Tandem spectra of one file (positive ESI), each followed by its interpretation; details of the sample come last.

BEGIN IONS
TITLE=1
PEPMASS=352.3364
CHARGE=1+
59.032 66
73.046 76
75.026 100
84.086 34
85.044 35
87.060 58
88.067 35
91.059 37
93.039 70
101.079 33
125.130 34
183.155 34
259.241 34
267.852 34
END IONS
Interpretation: Not annotated. Eluted at 10.0 min.

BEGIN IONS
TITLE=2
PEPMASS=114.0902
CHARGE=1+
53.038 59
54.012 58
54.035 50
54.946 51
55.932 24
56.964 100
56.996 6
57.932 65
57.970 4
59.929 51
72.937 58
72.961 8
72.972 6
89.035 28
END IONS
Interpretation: Ion formula probably C6H12NO+. Some main peaks are unassigned, so the spectrum may be mixed. Eluted at 10.1 min.

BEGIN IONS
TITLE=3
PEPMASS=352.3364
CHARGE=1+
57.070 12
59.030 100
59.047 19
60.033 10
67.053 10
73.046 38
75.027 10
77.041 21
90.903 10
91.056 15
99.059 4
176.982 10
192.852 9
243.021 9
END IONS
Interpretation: Low-mass fragments fit 67.053 C5H7+, 57.070 C4H9+. Eluted at 10.2 min.

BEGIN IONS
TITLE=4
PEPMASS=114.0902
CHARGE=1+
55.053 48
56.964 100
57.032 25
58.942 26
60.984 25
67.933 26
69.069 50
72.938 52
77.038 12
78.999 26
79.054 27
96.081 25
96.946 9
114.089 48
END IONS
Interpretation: Ion formula probably C6H12NO+. Some main peaks are unassigned, so the spectrum may be mixed. Eluted at 10.1 min.

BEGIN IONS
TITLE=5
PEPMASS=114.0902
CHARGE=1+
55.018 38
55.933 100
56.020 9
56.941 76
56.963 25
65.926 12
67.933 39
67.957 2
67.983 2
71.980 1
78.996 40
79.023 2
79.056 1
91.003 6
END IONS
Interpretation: Ion formula probably C6H12NO+. Some main peaks are unassigned, so the spectrum may be mixed. Eluted at 10.0 min.

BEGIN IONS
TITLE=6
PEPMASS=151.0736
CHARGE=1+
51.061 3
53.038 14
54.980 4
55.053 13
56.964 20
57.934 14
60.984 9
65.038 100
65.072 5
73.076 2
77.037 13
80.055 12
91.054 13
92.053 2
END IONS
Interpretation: Likely formula C9H10O2 ([M+H]+, ion C9H11O2+). This scan alone may not settle the call. Eluted at 10.0 min.
Assigned peaks: 53.038 C4H5+; 55.053 C4H7+; 65.038 C5H5+; 91.054 C7H7+

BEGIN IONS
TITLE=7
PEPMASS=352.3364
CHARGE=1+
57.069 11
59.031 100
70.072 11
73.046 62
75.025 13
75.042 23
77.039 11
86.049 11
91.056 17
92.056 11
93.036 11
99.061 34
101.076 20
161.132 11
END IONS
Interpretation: Low-mass fragments fit 77.039 C6H5+, 57.069 C4H9+. Eluted at 10.1 min.

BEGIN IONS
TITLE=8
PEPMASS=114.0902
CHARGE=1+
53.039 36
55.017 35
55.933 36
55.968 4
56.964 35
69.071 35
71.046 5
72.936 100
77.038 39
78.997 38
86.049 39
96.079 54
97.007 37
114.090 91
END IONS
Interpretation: Likely formula C6H11NO ([M+H]+, ion C6H12NO+). Some main peaks are unassigned, so the spectrum may be mixed. Eluted at 10.0 min.

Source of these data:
Organism or sample type: Brachypodium distachyon
Mass spectrometer: 6520 Quadrupole Time-of-Flight LC/MS
Strain: Bd21 and SBW25
Material: plant growth solution
Data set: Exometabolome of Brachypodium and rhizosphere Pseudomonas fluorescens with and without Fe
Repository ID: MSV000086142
